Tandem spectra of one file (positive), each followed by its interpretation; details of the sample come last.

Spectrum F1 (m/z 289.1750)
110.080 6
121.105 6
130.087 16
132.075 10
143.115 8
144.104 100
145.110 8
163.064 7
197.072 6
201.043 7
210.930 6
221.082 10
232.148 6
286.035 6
Ion formula probably C13H25N2O5+. It comes off at 1.7 min.

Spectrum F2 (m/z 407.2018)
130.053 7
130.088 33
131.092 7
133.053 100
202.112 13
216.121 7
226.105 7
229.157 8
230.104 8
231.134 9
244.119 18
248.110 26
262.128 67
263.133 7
Ion formula probably C17H31N2O9+. This scan alone may not settle the call. It comes off at 2.1 min.

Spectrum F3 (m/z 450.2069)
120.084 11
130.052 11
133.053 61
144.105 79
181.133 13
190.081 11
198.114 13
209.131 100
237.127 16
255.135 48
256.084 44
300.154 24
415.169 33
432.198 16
Neutral losses: H2O to 432.198. It comes off at 2.3 min.

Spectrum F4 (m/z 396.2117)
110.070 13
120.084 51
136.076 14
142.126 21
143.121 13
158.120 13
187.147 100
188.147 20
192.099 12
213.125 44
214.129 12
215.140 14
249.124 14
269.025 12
Main product ions: 249.124 C13H17N2O3+, 213.125 C10H17N2O3+, 187.147 C9H19N2O2+, 136.076 C8H10NO+. Ion formula probably C19H30N3O6+. It comes off at 2.4 min.

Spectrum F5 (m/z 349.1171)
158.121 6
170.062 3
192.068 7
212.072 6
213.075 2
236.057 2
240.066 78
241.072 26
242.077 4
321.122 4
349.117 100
Ion formula probably C20H17N2O4+. It comes off at 3.2 min.
Possible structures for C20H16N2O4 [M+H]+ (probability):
  bis(4-aminophenyl) benzene-1,4-dicarboxylate, Nc1ccc(OC(=O)c2ccc(C(=O)Oc3ccc(N)cc3)cc2)cc1 0.41
  other 0.59

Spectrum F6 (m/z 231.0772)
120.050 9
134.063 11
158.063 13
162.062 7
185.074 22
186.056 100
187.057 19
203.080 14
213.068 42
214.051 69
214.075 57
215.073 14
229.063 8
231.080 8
Neutral losses: H2O to 213.068, CH3NO to 186.056, CH2O2 to 185.074. Ion formula probably C12H11N2O3+. The call may need more than this one scan. It comes off at 3.4 min.
Possible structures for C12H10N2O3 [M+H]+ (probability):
  2-amino-5-(2-hydroxyanilino)cyclohexa-2,5-diene-1,4-dione, NC1=CC(=O)C(Nc2ccccc2O)=CC1=O 0.12
  4,6-diaminodibenzofuran-2,8-diol, Nc1cc(O)cc2c1oc1c(N)cc(O)cc12 0.04
  2-amino-5-(3-hydroxyanilino)cyclohexa-2,5-diene-1,4-dione, NC1=CC(=O)C(Nc2cccc(O)c2)=CC1=O 0.04
  2,8-diaminodibenzofuran-4,6-diol, Nc1cc(O)c2oc3c(O)cc(N)cc3c2c1 0.03
  other 0.77

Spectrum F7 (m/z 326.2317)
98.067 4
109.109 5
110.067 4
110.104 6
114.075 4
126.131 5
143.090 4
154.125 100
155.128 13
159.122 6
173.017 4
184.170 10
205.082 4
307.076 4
Ion formula probably C18H32NO4+. Much of the strong signal is not assigned to this ion. It comes off at 3.7 min.

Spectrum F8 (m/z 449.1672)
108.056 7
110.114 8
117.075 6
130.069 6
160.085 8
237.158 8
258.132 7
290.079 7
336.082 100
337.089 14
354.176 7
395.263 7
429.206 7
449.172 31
No confident match or formula. It comes off at 4.0 min.

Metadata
Species: Trachymyrmex septentrionalis fungus garden with Trichoderma
Acquired on: impact
Preparation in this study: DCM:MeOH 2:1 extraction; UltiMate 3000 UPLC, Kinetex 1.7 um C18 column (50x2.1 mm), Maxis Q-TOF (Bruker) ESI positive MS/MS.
Extract: dichloromethane-methanol 2:1
Treatment: Trichoderma sp. JKS1884
Material: fungus garden
Data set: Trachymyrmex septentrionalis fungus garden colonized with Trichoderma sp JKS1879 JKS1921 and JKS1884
Tags: Fungus garden, Trichoderma
